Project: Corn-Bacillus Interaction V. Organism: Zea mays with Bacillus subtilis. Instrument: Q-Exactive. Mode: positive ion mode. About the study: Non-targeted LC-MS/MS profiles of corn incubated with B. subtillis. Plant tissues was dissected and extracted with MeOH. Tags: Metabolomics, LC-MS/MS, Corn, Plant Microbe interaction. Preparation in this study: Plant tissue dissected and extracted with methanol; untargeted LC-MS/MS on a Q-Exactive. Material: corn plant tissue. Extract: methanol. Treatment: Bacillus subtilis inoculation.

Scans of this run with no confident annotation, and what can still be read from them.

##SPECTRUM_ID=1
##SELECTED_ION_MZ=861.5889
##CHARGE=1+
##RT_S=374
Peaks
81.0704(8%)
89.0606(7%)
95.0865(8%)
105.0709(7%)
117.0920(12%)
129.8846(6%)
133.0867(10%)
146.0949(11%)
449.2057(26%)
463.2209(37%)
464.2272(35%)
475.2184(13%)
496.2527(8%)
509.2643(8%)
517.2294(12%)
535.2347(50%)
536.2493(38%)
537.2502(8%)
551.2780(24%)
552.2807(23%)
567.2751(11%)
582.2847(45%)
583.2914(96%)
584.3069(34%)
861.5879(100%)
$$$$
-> Small ions: 133.0867 C6H13O3+, 81.0704 C6H9+.

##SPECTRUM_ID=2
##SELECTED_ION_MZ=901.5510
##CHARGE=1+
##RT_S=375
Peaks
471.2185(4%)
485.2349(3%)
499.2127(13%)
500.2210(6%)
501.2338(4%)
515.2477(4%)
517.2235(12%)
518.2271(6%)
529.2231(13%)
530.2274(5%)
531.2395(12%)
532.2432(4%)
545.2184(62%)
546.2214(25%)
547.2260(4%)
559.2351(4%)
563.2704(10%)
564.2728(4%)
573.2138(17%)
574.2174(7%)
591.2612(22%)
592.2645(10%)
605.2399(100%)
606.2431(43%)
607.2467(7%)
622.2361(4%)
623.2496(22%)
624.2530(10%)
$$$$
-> Best ion formula, uncertain: C55H73N4O7+. A better scan would help confirm this. (p = 0.61).
Fragment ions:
  501.2338: C25H33N4O7+
  545.2184: C33H29N4O4+
  559.2351: C34H31N4O4+
  573.2138: C34H29N4O5+
  591.2612: C35H35N4O5+
  605.2399: C35H33N4O6+
  623.2496: C35H35N4O7+
Ranked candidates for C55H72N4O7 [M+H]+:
  C=Cc1c(C)c2cc3nc(c4c5[nH]c(cc6nc(cc1[nH]2)C(C=O)=C6CC)c(C)c5C(=O)C4(O)C(=O)OC)C(CCC(=O)OCC=C(C)CCCC(C)CCCC(C)CCCC(C)C)C3C, p=0.19
  something else, p=0.81

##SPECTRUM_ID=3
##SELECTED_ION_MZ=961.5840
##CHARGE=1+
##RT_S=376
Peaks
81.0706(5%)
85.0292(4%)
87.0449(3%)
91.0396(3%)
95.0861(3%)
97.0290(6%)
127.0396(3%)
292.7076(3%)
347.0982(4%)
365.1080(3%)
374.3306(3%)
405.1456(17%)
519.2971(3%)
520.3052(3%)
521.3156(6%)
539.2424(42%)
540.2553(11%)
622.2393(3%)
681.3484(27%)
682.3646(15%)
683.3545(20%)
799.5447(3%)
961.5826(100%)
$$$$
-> Best ion formula, uncertain: C48H85N2O17+. (p = 0.70).
Fragment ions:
  81.0706: C6H9+
  85.0292: C4H5O2+
  87.0449: C4H7O2+
  91.0396: C3H7O3+
  95.0861: C7H11+
  97.0290: C5H5O2+
  127.0396: C6H7O3+
  347.0982: C14H19O10+
  405.1456: C23H21N2O5+
  519.2971: C29H43O8+
  682.3646: C31H56NO15+
  683.3545: C34H53NO13+•
  961.5826: C48H85N2O17+ precursor

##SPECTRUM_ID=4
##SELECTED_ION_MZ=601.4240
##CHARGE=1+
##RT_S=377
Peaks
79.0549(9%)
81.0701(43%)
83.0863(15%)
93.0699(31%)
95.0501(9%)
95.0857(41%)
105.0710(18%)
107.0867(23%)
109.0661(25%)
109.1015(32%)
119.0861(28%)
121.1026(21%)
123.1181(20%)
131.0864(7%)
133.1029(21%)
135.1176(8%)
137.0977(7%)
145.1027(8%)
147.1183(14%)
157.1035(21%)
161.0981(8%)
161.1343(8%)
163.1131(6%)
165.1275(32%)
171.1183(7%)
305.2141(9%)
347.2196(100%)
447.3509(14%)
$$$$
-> The ion is C40H57O4+. A better scan would help confirm this.

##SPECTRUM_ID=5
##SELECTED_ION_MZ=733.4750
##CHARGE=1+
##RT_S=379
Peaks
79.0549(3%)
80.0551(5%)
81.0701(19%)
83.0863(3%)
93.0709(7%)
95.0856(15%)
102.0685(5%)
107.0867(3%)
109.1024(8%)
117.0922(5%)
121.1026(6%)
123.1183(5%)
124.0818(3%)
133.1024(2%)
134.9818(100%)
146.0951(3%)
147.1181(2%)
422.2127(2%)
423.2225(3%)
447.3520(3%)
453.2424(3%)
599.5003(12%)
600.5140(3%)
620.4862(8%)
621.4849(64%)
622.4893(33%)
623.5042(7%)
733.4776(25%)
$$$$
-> Tentatively CCCCCC=CCC=CCCCCCCCC(=O)OCC(COP(=O)(O)OC)OC(=O)CCCCCCCC=CCC=CCCCCC or a related isomer (C40H71O8P, [M+Na]+). A better scan would help confirm this. (p = 0.56).
Fragment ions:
  81.0701: C6H9+
  93.0709: C7H9+
  95.0856: C7H11+
  134.9818: CH5NaO4P+
  599.5003: C37H68NaO4+ (loss of C3H3O4P)
  623.5042: C39H68NaO4+ (loss of CH3O4P)
  733.4776: C40H71NaO8P+ precursor
Ranked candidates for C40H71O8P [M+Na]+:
  CCCCCC=CCC=CCCCCCCCC(=O)OCC(COP(=O)(O)OC)OC(=O)CCCCCCCC=CCC=CCCCCC, p=0.56
  CCC=CCC=CCC=CCCCCCCCCCC(=O)OC(COC(=O)CCCCCCCC=CCCCCCC)COP(=O)(O)OC, p=0.03
  something else, p=0.41

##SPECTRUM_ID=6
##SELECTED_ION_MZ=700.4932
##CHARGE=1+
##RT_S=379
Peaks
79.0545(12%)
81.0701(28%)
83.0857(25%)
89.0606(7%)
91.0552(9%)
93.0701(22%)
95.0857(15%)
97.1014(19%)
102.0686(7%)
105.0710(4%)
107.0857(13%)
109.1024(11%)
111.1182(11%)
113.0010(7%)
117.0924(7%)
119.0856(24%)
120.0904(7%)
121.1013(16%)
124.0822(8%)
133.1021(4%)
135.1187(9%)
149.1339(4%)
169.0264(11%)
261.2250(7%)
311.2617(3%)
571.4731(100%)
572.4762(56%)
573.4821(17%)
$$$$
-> C38H71NO8P+; most likely C38H67O8P as [M+NH4]+. No structure assigned. (p = 0.89).
Fragment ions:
  79.0545: C6H7+
  81.0701: C6H9+
  83.0857: C6H11+
  91.0552: C7H7+
  93.0701: C7H9+
  95.0857: C7H11+
  97.1014: C7H13+
  107.0857: C8H11+
  119.0856: C9H11+
  121.1013: C9H13+
  169.0264: C4H10O5P+
  571.4731: C37H63O4+ (loss of CH8NO4P)
Ranked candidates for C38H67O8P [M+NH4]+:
  CCC=CCC=CCC=CCCCCCCCC(=O)OC(COC(=O)CCCCCCCC=CCCCCCC)COP(=O)(O)OC, p=0.30
  CCC=CCC=CCC=CCC=CCCCCCCC(=O)OC(COC(=O)CCCCCCCCCCCCC)COP(=O)(O)OC, p=0.04
  CCC=CCC=CCC=CCCCCCCCC(=O)OCC(COP(=O)(O)OC)OC(=O)CCCCCCCC=CCCCCCC (in silico), p=0.03
  something else, p=0.63

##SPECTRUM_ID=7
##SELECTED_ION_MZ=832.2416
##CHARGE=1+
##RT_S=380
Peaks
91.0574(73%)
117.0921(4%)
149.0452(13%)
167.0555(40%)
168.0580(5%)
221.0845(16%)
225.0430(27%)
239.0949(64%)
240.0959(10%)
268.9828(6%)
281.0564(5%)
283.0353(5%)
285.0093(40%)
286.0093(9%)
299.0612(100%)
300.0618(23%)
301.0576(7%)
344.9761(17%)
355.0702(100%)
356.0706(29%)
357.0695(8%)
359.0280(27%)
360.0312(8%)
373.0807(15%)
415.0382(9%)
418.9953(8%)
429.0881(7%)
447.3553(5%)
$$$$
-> Reads as siloxane background ion. (p = 0.95)

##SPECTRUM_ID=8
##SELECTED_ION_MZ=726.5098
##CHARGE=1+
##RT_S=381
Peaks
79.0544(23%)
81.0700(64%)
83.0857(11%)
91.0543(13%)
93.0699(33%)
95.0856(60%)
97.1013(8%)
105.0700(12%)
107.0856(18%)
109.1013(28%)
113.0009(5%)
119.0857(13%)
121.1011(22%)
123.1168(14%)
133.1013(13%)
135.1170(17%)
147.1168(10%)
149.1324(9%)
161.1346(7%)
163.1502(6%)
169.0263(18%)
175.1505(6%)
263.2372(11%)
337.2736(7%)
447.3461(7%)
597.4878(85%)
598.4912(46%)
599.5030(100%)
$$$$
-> Tentatively CCC=CCC=CCC=CCCCCCCCC(=O)OC(COC(=O)CCCCCCCC=CCC=CCCCCC)COP(=O)(O)OC or a related isomer (C40H69O8P, [M+NH4]+). Class: Glycerophospholipids. (p = 0.64).
Fragment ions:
  79.0544: C6H7+
  81.0700: C6H9+
  83.0857: C6H11+
  91.0543: C7H7+
  93.0699: C7H9+
  95.0856: C7H11+
  97.1013: C7H13+
  105.0700: C8H9+
  107.0856: C8H11+
  109.1013: C8H13+
  119.0857: C9H11+
  121.1011: C9H13+
  123.1168: C9H15+
  133.1013: C10H13+
  135.1170: C10H15+
  147.1168: C11H15+
  149.1324: C11H17+
  169.0263: C4H10O5P+
  263.2372: C18H31O+
  337.2736: C21H37O3+
  447.3461: C28H47O4+
  599.5030: C39H67O4+ (loss of CH6NO4P)
Ranked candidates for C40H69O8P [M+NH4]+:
  CCC=CCC=CCC=CCCCCCCCC(=O)OC(COC(=O)CCCCCCCC=CCC=CCCCCC)COP(=O)(O)OC, p=0.64
  CCC=CCC=CCC=CCCCCCCCCCC(=O)OC(COC(=O)CCCCCCCC=CCC=CCCC)COP(=O)(O)OC, p=0.04
  something else, p=0.32

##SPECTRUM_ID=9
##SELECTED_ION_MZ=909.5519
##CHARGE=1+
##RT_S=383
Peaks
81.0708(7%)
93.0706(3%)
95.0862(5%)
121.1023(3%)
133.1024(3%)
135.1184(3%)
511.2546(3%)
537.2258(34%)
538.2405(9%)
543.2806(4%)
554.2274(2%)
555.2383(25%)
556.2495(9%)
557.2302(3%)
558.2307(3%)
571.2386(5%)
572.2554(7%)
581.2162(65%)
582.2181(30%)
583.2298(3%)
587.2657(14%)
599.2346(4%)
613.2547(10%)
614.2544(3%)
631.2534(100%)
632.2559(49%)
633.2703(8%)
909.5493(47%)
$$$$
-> Best ion formula, uncertain: C55H74N4NaO6+. This ion alone may not settle the call. (p = 0.70).
Fragment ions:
  81.0708: C6H9+
  95.0862: C7H11+
  538.2405: C37H32NO3+
  556.2495: C37H34NO4+
  572.2554: C36H34N3O4+
  581.2162: C34H30N4NaO4+
  613.2547: C38H38NaO6+
  909.5493: C55H74N4NaO6+ precursor

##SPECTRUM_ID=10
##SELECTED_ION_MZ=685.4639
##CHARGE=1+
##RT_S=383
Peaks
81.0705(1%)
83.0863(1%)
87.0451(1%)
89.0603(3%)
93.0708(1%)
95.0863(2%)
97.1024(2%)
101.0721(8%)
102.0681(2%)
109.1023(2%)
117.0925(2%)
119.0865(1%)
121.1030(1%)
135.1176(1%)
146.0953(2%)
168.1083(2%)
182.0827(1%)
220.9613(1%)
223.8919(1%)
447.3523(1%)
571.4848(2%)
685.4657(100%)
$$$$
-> Small ions: 135.1176 C10H15+, 95.0863 C7H11+, 89.0603 C4H9O2+, 83.0863 C6H11+, 81.0705 C6H9+. Possible markers: 89.0603 (polyethylene glycol unit).

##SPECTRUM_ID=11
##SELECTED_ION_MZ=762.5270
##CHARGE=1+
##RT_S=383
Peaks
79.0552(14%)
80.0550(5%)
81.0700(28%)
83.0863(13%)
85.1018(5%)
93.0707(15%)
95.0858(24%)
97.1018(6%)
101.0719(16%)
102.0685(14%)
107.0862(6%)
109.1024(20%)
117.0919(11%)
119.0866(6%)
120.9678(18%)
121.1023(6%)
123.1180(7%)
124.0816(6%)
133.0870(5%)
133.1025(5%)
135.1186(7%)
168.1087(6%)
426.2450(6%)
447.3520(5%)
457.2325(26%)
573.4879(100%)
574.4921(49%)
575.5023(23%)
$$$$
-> Best ion formula, uncertain: C40H77NO10P+. Class: Glycerophospholipids. (p = 0.85).
Fragment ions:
  79.0552: C6H7+
  81.0700: C6H9+
  83.0863: C6H11+
  85.1018: C6H13+
  93.0707: C7H9+
  95.0858: C7H11+
  97.1018: C7H13+
  107.0862: C8H11+
  117.0919: C6H13O2+
  119.0866: C9H11+
  120.9678: C2H2O4P+
  573.4879: C37H65O4+ (loss of C3H12NO6P)
  575.5023: C37H67O4+ (loss of C3H10NO6P)

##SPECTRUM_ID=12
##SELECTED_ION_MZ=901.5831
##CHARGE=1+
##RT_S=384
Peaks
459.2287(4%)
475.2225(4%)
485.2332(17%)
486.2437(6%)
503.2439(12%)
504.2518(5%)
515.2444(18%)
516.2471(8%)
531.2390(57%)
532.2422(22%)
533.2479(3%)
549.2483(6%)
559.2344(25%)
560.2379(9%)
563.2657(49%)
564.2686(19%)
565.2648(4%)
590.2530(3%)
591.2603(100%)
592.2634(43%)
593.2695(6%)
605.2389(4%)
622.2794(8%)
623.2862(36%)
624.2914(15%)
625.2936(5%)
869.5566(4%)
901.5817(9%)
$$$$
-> C56H77N4O6+; most likely C56H76N4O6 as [M+H]+. No structure assigned. (p = 0.74).
Fragment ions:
  475.2225: C28H31N2O5+
  486.2437: C34H32NO2+
  531.2390: C33H31N4O3+
  549.2483: C33H33N4O4+
  559.2344: C34H31N4O4+
  563.2657: C34H35N4O4+
  591.2603: C35H35N4O5+
  623.2862: C36H39N4O6+
  869.5566: C55H73N4O5+ (loss of CH4O)
  901.5817: C56H77N4O6+ precursor
Ranked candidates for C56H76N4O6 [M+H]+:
  C=CC1=C(C)C2=NC1=CC1=NC(=CC3=C(C)C4=C(O)C(OC)(C(=O)OC)C(=C5NC(=C2)C(C)C5CCC(=O)OCC=C(C)CCCC(C)CCCC(C)CCCC(C)C)C4=N3)C(CC)=C1C, p=0.19
  something else, p=0.81

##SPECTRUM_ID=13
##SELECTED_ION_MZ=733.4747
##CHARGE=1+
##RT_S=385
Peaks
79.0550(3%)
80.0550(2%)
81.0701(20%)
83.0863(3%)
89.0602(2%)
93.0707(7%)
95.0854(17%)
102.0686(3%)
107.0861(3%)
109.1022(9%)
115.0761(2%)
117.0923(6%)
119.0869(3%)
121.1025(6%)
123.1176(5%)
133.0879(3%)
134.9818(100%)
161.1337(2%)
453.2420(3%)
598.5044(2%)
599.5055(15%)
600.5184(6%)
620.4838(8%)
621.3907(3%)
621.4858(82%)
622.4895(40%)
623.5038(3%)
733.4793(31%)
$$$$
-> Tentatively CCCCCC=CCC=CCCCCCCCC(=O)OCC(COP(=O)(O)OC)OC(=O)CCCCCCCC=CCC=CCCCCC or a related isomer (C40H71O8P, [M+Na]+). A better scan would help confirm this. (p = 0.52).
Fragment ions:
  81.0701: C6H9+
  93.0707: C7H9+
  95.0854: C7H11+
  109.1022: C8H13+
  123.1176: C9H15+
  134.9818: CH5NaO4P+
  599.5055: C39H67O4+ (loss of CH4NaO4P)
  733.4793: C40H71NaO8P+ precursor
Ranked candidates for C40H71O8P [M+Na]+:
  CCCCCC=CCC=CCCCCCCCC(=O)OCC(COP(=O)(O)OC)OC(=O)CCCCCCCC=CCC=CCCCCC, p=0.52
  CCC=CCC=CCC=CCCCCCCCCCC(=O)OC(COC(=O)CCCCCCCC=CCCCCCC)COP(=O)(O)OC, p=0.03
  something else, p=0.45

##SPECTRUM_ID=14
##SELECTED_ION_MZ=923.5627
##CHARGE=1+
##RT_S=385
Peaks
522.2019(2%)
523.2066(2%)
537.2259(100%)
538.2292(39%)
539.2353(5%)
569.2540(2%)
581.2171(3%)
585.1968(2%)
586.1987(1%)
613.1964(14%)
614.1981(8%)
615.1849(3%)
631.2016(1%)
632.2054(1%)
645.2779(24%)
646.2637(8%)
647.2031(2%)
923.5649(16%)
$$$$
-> Best ion formula, uncertain: C56H76N4NaO6+. This ion alone may not settle the call. (p = 0.72)

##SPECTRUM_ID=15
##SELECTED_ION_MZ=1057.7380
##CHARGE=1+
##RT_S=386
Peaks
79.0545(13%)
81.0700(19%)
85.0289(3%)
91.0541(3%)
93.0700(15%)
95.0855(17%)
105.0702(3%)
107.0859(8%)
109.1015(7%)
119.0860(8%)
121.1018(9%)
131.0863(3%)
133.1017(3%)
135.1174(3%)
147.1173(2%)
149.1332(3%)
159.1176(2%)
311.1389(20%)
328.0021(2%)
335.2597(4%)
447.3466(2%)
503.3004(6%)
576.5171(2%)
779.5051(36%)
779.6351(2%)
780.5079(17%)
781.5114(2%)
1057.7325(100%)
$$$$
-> Small ions: 159.1176 C12H15+, 149.1332 C11H17+, 147.1173 C11H15+, 135.1174 C10H15+, 133.1017 C10H13+, 131.0863 C10H11+, 121.1018 C9H13+, 119.0860 C9H11+, 109.1015 C8H13+, 107.0859 C8H11+, 105.0702 C8H9+, 95.0855 C7H11+, 93.0700 C7H9+, 91.0541 C7H7+, 85.0289 C4H5O2+, 81.0700 C6H9+, 79.0545 C6H7+.

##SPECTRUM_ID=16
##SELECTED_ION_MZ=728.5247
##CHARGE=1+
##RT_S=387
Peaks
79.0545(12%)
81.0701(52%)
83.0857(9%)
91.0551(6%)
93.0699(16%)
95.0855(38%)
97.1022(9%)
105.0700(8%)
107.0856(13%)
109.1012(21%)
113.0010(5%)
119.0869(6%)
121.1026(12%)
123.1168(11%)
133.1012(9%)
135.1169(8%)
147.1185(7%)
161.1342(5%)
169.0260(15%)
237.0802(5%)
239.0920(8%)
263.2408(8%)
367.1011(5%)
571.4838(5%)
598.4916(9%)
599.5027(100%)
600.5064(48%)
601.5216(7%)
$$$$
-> Likely CCCCCC=CCC=CCCCCCCCC(=O)OCC(COP(=O)(O)OC)OC(=O)CCCCCCCC=CCC=CCCCCC or a close isomer (C40H71O8P, [M+NH4]+). (p = 0.72).
Fragment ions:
  79.0545: C6H7+
  81.0701: C6H9+
  83.0857: C6H11+
  91.0551: C7H7+
  93.0699: C7H9+
  95.0855: C7H11+
  97.1022: C7H13+
  105.0700: C8H9+
  107.0856: C8H11+
  109.1012: C8H13+
  123.1168: C9H15+
  133.1012: C10H13+
  135.1169: C10H15+
  169.0260: C4H10O5P+
  239.0920: C12H15O5+
  571.4838: C34H68O4P+ (loss of C6H7NO4)
  599.5027: C39H67O4+ (loss of CH8NO4P)
  601.5216: C39H69O4+ (loss of CH6NO4P)
Ranked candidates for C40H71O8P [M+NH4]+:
  CCCCCC=CCC=CCCCCCCCC(=O)OCC(COP(=O)(O)OC)OC(=O)CCCCCCCC=CCC=CCCCCC, p=0.72
  CCC=CCC=CCC=CCCCCCCCCCC(=O)OC(COC(=O)CCCCCCCC=CCCCCCC)COP(=O)(O)OC, p=0.03
  something else, p=0.25

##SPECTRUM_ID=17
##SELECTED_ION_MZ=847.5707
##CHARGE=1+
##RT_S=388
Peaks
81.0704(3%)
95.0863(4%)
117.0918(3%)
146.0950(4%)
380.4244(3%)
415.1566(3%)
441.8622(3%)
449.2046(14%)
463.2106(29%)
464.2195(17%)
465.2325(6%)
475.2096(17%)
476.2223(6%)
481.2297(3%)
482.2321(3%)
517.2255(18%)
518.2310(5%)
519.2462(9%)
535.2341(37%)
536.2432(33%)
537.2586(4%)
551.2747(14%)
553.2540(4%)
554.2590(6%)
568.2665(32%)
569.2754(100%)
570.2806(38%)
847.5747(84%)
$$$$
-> Best ion formula, uncertain: C53H75N4O5+. (p = 0.67).
Fragment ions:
  95.0863: C7H11+
  463.2106: C26H29N3O5+•
  464.2195: C26H30N3O5+
  465.2325: C34H29N2+
  475.2096: C27H29N3O5+•
  476.2223: C32H30NO3+
  517.2255: C34H31NO4+•
  535.2341: C32H31N4O4+
  536.2432: C34H34NO5+
  568.2665: C33H36N4O5+•
  569.2754: C33H37N4O5+
  847.5747: C53H75N4O5+ precursor

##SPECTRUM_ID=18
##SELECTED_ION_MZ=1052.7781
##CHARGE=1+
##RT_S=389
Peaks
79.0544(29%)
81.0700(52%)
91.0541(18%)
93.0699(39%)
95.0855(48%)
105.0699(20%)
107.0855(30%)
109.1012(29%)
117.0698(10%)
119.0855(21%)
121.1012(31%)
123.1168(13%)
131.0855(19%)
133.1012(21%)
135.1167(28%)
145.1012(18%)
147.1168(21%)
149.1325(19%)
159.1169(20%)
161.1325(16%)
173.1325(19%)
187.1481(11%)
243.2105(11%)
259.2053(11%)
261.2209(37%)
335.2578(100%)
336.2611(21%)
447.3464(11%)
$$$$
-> Small ions: 173.1325 C13H17+, 161.1325 C12H17+, 159.1169 C12H15+, 149.1325 C11H17+, 147.1168 C11H15+, 145.1012 C11H13+, 135.1167 C10H15+, 133.1012 C10H13+, 131.0855 C10H11+, 123.1168 C9H15+, 121.1012 C9H13+, 119.0855 C9H11+, 117.0698 C9H9+, 109.1012 C8H13+, 107.0855 C8H11+, 105.0699 C8H9+, 95.0855 C7H11+, 93.0699 C7H9+, 91.0541 C7H7+, 81.0700 C6H9+, 79.0544 C6H7+. Possible markers: 91.0541 (benzyl or tropylium).

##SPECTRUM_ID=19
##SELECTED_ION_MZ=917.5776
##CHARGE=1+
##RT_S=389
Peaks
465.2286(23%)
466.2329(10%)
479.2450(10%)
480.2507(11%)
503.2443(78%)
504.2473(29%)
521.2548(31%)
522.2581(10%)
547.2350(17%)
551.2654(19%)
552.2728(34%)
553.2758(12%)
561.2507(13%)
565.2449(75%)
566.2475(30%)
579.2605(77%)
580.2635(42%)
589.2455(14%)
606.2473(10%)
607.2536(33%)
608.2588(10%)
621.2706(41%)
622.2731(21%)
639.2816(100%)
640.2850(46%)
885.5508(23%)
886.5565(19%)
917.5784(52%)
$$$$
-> Best ion formula, uncertain: C56H77N4O7+. (p = 0.54).
Fragment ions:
  480.2507: C27H34N3O5+
  547.2350: C33H31N4O4+
  551.2654: C33H35N4O4+
  561.2507: C34H33N4O4+
  565.2449: C33H33N4O5+
  579.2605: C34H35N4O5+
  589.2455: C35H33N4O5+
  606.2473: C37H36NO7+
  607.2536: C35H35N4O6+
  621.2706: C36H37N4O6+
  639.2816: C36H39N4O7+
  885.5508: C55H73N4O6+ (loss of CH4O)
  917.5784: C56H77N4O7+ precursor
Ranked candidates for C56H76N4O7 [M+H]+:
  C=Cc1c(C)c2cc3nc(c4c5nc(cc6[nH]c(cc1[nH]2)c(C)c6CC)C(C)=C5C(=O)OC4(OC)C(=O)OC)C(CCC(=O)OCC=C(C)CCCC(C)CCCC(C)CCCC(C)C)C3C, p=0.26
  C=Cc1c2[nH]c(c1C)C=C1N=C(C(=C(O)C(=O)OC)C3=NC(=CC4=NC(=C2)C(C)=C4CC)C(C)=C3C(=O)OC)C(CCC(=O)OCC=C(C)CCCC(C)CCCC(C)CCCC(C)C)C1C, p=0.04
  something else, p=0.70
